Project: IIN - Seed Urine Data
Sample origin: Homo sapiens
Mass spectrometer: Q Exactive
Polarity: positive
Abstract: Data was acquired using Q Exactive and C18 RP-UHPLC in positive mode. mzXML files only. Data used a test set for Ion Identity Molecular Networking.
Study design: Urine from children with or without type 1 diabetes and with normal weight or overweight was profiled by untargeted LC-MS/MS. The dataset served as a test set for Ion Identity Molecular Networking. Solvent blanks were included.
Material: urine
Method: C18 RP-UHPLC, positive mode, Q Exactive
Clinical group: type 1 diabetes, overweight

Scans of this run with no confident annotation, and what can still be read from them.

{"spectrum": "F1", "selected_ion_mz": 436.3433, "precursor_charge": "1+", "rt_seconds": 8, "mz": [149.0231, 71.0859, 57.0704, 167.0342, 413.4778, 181.1803], "RelativeIntensity": [999, 117, 102, 88, 68, 64], "label": ["C8H5O3+", "C5H11+", "C4H9+", "C8H7O4+", "", ""]}
Assignment: Ion C26H46NO4+, likely [M+NH4]+ of C26H42O4; structure open. Likely class: Benzene and substituted derivatives. (p = 0.92).
Candidates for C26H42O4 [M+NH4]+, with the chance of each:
Dinonyl phthalate, CCCCCCCCCOC(=O)c1ccccc1C(=O)OCCCCCCCCC (0.11)
Octyl decyl phthalate, CCCCCCCCCCOC(=O)c1ccccc1C(=O)OCCCCCCCC (0.05)
1-O-heptyl 2-O-undecyl benzene-1,2-dicarboxylate, CCCCCCCCCCCOC(=O)c1ccccc1C(=O)OCCCCCCC (0.04)
bis(2-ethylheptyl) benzene-1,2-dicarboxylate, CCCCCC(CC)COC(=O)c1ccccc1C(=O)OCC(CC)CCCCC (0.03)
other (0.77)

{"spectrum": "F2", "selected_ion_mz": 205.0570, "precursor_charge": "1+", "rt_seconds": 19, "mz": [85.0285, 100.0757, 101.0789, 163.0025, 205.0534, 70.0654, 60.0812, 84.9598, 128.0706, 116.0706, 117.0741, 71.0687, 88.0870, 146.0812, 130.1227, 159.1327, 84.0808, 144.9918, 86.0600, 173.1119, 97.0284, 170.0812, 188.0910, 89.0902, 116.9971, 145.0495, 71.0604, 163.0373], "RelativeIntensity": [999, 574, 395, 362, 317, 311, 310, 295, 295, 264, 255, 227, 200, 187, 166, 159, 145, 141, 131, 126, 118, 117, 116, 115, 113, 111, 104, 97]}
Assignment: Fragments with one fitting formula: 145.0495 C6H9O4+, 128.0706 C6H10NO2+, 97.0284 C5H5O2+, 86.0600 C4H8NO+, 85.0285 C4H5O2+, 71.0604 C3H7N2+, 70.0654 C4H8N+. Formula: undetermined. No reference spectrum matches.

{"spectrum": "F3", "selected_ion_mz": 223.0924, "precursor_charge": "1+", "rt_seconds": 21, "mz": [61.0400, 97.0284, 144.0655, 60.0448, 85.0285, 122.0270], "RelativeIntensity": [999, 121, 111, 103, 98, 61], "label": ["", "C5H5O2+ (C2H10N2O4 lost)", "C6H10NO3+ (CH5NO3 lost)", "C2H6NO+ (C5H9NO5 lost)", "C4H5O2+ (C3H10N2O4 lost)", ""]}
Assignment: Tentatively NC(=O)NC1OC(CO)C(O)C(O)C1O (C7H14N2O6, [M+H]+). (p = 0.53).
Candidates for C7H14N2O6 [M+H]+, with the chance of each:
NC(=O)NC1OC(CO)C(O)C(O)C1O (0.53)
other (0.47)

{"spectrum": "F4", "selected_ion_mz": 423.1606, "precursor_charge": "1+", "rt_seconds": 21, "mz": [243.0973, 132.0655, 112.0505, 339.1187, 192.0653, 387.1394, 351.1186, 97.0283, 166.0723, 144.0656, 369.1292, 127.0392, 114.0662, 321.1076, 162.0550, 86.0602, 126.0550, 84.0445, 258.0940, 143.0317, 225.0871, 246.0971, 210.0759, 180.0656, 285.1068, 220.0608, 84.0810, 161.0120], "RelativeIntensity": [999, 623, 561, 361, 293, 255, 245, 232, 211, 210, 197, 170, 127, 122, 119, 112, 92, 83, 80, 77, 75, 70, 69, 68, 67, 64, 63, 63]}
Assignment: Neutral losses: 2 H2O to 387.1394, 3 H2O to 369.1292, C6H12O6 to 243.0973. Fragments with one fitting formula: 166.0723 C6H8N5O+, 144.0656 C6H10NO3+, 132.0655 C5H10NO3+, 127.0392 C6H7O3+, 126.0550 C6H8NO2+, 114.0662 C4H8N3O+, 112.0505 C4H6N3O+, 97.0283 C5H5O2+, 86.0602 C4H8NO+, 84.0810 C5H10N+, 84.0445 C4H6NO+. Formula: undetermined. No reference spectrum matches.

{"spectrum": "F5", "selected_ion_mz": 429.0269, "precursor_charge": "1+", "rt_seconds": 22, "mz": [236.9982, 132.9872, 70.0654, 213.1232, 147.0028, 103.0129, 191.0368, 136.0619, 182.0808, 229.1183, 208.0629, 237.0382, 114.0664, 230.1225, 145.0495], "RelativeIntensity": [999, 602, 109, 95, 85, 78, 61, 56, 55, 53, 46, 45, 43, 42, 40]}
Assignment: Fragments with one fitting formula: 136.0619 C5H6N5+, 70.0654 C4H8N+. Formula: undetermined. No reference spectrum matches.

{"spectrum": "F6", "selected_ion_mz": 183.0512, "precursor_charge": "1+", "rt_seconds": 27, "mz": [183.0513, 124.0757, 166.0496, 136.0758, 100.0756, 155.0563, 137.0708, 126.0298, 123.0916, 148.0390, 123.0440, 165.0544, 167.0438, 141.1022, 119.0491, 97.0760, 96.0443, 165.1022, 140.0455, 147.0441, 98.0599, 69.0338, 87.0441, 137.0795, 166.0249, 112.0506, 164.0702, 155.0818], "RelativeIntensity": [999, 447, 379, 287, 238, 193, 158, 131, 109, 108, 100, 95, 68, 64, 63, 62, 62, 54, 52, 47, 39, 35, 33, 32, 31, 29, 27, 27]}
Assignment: Ion C6H7N4O3+, likely [M+H]+ of C6H6N4O3; structure open.

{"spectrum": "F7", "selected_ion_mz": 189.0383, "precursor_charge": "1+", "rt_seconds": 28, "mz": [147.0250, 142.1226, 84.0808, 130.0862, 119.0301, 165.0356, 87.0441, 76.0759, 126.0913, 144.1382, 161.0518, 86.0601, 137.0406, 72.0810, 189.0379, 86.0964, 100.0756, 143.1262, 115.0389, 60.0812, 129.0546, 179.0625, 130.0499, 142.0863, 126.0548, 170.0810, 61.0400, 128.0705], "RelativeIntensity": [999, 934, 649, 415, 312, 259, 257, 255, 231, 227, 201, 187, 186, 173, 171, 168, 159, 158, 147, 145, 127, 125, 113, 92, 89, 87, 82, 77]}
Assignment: Best ion formula, uncertain: C6H6N4NaO2+. This ion alone may not settle the call. Much of the strong signal is not assigned to this ion.

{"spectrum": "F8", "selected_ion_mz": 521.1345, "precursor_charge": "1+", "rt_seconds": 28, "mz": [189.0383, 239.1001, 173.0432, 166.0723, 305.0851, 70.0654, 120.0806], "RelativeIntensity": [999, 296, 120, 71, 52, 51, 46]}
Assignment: Fragments with one fitting formula: 166.0723 C6H8N5O+, 70.0654 C4H8N+. Formula: undetermined. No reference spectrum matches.

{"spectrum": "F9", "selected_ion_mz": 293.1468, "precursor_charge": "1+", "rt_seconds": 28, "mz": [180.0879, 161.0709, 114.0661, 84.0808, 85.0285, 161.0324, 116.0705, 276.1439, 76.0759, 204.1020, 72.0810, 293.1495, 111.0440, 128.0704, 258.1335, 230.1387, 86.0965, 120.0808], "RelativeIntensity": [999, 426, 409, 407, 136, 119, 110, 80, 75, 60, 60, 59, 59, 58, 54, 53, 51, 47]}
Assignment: Fragments with one fitting formula: 128.0704 C6H10NO2+, 116.0705 C5H10NO2+, 114.0661 C4H8N3O+, 111.0440 C6H7O2+, 86.0965 C5H12N+, 85.0285 C4H5O2+, 84.0808 C5H10N+, 76.0759 C3H10NO+, 72.0810 C4H10N+. Formula: undetermined. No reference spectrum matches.

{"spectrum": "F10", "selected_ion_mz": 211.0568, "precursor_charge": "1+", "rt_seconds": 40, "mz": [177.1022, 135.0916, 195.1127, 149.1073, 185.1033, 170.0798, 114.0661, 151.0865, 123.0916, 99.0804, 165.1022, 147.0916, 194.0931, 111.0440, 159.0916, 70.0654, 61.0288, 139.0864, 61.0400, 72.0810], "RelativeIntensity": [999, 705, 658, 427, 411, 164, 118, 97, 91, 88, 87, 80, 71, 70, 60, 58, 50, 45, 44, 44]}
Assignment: Fragments with one fitting formula: 111.0440 C6H7O2+, 99.0804 C6H11O+. Formula: undetermined. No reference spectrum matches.

{"spectrum": "F11", "selected_ion_mz": 296.1342, "precursor_charge": "1+", "rt_seconds": 45, "mz": [150.0773, 100.0756, 169.1335, 296.1333, 61.0400], "RelativeIntensity": [999, 261, 112, 75, 42], "label": ["C6H8N5+ (C6H10O4 lost)", "C5H10NO+ (C7H8N4O3 lost)", "C9H17N2O+ (C3HN3O3 lost)", "precursor", ""]}
Assignment: Ion C12H18N5O4+, likely [M+H]+ of C12H17N5O4; structure open. Likely class: Purine nucleosides. (p = 0.86).
Candidates, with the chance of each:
N(6),2'-O-dimethyladenosine, CNc1ncnc2c1ncn2C1OC(CO)C(O)C1OC as [M+H]+ (0.13)
CNc1ncnc2c1ncn2C1OC(CO)C(OC)C1O as [M+H]+ (0.07)
COC1C(O)C(CO)OC1[n+]1cn(C)c2c(N)ncnc21 as [M]+ (0.03)
other (0.77)

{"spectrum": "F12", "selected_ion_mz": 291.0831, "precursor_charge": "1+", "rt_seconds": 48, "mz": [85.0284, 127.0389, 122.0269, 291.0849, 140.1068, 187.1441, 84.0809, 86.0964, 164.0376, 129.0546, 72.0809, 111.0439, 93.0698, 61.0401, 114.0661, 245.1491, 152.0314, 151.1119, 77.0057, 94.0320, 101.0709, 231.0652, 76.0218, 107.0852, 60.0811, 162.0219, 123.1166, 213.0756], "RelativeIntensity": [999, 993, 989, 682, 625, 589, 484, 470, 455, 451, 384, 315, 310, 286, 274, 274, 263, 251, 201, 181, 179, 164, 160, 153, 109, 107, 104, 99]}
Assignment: Fragments with one fitting formula: 151.1119 C10H15O+, 129.0546 C6H9O3+, 127.0389 C6H7O3+, 123.1166 C9H15+, 114.0661 C4H8N3O+, 111.0439 C6H7O2+, 107.0852 C8H11+, 101.0709 C4H9N2O+, 93.0698 C7H9+, 86.0964 C5H12N+, 85.0284 C4H5O2+, 84.0809 C5H10N+, 72.0809 C4H10N+, 60.0811 C3H10N+. Tentative formulas, best first: C11H19N2O3S2+ 0.32. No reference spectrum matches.

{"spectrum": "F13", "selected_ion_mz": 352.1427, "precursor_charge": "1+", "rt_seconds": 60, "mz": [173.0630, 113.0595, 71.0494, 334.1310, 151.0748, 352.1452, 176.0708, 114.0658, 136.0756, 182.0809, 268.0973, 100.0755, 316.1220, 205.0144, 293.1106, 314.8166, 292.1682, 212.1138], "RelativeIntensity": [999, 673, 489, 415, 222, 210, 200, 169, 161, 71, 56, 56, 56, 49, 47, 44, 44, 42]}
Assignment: Fragments with one fitting formula: 136.0756 C8H10NO+, 113.0595 C6H9O2+, 100.0755 C5H10NO+, 71.0494 C4H7O+. Tentative formulas, best first: C14H26NO7S+ 0.11. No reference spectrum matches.

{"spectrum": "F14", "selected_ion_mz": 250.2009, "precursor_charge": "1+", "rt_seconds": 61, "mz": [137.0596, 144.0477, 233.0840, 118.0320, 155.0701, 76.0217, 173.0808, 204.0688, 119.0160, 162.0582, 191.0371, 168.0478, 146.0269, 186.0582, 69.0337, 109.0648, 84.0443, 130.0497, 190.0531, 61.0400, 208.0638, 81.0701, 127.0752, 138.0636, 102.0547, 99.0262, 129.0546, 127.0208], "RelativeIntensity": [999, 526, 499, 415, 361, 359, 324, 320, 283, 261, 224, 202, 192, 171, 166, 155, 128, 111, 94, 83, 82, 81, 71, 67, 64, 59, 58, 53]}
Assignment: Formula: undetermined. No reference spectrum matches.

{"spectrum": "F15", "selected_ion_mz": 208.1178, "precursor_charge": "1+", "rt_seconds": 64, "mz": [70.0654, 86.0600, 96.0443, 180.0640, 105.0334, 114.0549, 168.9460, 98.0599, 164.0817, 168.0650, 122.0599, 150.9354, 192.1004, 135.0445, 150.0547, 165.0542, 81.0335, 69.0701, 181.0717, 164.1066, 191.0814, 182.0925, 192.0655], "RelativeIntensity": [999, 433, 393, 365, 282, 276, 238, 193, 112, 80, 76, 69, 60, 60, 56, 52, 51, 49, 47, 45, 45, 42, 41], "label": ["C4H8N+ (C4H10O5 lost)", "C4H8NO+ (C4H10O4 lost)", "C5H6NO+ (C3H12O4 lost)", "", "C7H5O+ (CH13NO4 lost)", "C5H8NO2+ (C3H10O3 lost)", "", "C5H8NO+ (C3H10O4 lost)", "", "", "C7H8NO+ (CH10O4 lost)", "", "", "", "", "", "C5H5O+ (C3H13NO4 lost)", "C5H9+ (C3H9NO5 lost)", "", "", "", "", ""]}
Assignment: Ion C8H18NO5+, likely [M+H]+ of C8H17NO5; structure open. A better scan would help confirm this. (p = 0.80)

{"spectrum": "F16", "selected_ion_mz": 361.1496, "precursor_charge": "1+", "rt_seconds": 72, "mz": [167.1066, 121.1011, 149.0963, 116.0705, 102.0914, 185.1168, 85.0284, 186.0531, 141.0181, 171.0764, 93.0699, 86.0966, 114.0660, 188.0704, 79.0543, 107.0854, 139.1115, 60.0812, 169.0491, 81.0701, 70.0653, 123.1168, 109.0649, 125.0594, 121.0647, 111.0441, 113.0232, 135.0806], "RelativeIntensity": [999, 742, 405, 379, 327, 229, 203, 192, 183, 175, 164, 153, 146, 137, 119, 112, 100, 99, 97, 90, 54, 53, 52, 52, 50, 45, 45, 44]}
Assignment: Neutral losses: C6H8O6 to 185.1168. Fragments with one fitting formula: 171.0764 C7H11N2O3+, 149.0963 C10H13O+, 141.0181 C6H5O4+, 139.1115 C9H15O+, 125.0594 C7H9O2+, 123.1168 C9H15+, 121.1011 C9H13+, 121.0647 C8H9O+, 116.0705 C5H10NO2+, 114.0660 C4H8N3O+, 109.0649 C7H9O+, 107.0854 C8H11+, 102.0914 C5H12NO+, 93.0699 C7H9+, 86.0966 C5H12N+, 85.0284 C4H5O2+, 81.0701 C6H9+, 79.0543 C6H7+, 70.0653 C4H8N+, 60.0812 C3H10N+. Tentative formulas, best first: C17H21N4O5+ 0.38. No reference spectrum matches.

{"spectrum": "F17", "selected_ion_mz": 388.1225, "precursor_charge": "1+", "rt_seconds": 77, "mz": [194.0811, 166.0862, 211.1302, 105.0334, 114.0660, 87.0440, 136.0756, 108.0446, 144.0809, 217.0333, 150.0914, 167.0898], "RelativeIntensity": [999, 903, 462, 219, 167, 138, 136, 109, 49, 47, 46, 41], "label": ["C10H12NO3+ (C6H10O7 lost)", "C9H12NO2+", "", "C7H5O+", "", "C4H7O2+", "C8H10NO+", "C6H6NO+", "C10H10N+", "C8H9O7+ (C8H13NO3 lost)", "C9H12NO+", ""]}
Assignment: Ion C16H22NO10+, likely [M+H]+ of C16H21NO10; structure open. (p = 0.86)

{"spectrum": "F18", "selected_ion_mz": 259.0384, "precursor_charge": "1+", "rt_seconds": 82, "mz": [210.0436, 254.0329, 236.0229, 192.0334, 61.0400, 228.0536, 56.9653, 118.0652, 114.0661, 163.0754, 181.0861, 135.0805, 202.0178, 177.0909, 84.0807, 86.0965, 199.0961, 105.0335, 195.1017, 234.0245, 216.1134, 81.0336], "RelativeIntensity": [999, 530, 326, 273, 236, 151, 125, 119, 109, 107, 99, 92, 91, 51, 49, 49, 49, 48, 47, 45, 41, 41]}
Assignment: Likely calcium adduct ion: CaC11H11N2O3+. (p = 0.63)

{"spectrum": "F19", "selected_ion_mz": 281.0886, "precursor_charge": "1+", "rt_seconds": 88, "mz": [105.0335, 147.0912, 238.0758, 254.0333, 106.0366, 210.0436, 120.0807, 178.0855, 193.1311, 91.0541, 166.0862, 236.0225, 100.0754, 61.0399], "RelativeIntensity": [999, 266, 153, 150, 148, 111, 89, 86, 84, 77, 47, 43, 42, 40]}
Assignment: Fragments with one fitting formula: 147.0912 C9H11N2+, 120.0807 C8H10N+, 91.0541 C7H7+. Formula: undetermined. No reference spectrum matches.
